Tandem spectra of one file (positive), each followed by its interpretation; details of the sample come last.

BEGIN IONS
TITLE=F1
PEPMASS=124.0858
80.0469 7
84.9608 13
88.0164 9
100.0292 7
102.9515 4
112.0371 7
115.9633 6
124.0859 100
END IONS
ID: Tentative composition C6H10N3+. A better scan would help confirm this. It comes off at 336 s.

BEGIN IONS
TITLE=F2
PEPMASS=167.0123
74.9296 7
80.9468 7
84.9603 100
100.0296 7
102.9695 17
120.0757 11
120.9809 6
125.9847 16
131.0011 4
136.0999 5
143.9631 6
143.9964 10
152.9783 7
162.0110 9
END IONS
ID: Probably not a sample metabolite as such: calcium adduct ion, CaC5H7N2O2+. Confidence 0.86. It comes off at 338 s.

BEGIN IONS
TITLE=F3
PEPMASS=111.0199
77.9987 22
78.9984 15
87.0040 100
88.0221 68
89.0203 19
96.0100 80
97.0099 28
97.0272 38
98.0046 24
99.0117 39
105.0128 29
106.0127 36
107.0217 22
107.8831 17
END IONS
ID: Tentative composition C2H8O3P+. A better scan would help confirm this. Much of the strong signal is not assigned to this ion. It comes off at 340 s.

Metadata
Organism listed for the study: Homo sapiens
Instrument: maXis
Study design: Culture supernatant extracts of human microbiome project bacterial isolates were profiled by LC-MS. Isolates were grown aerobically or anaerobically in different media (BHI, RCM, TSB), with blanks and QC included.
Sample: setting: anaerobic; material: culture supernatant; method: C18 reverse phase, positive ESI, maXis Impact HD; extract: SPE, 100% methanol elution; strain: Prevotella denticola F0289, Oral Taxon 291; medium: tryptic soy broth
Dataset: HMP cultures full set
Keywords: bacteria, cultures, gut
Accession: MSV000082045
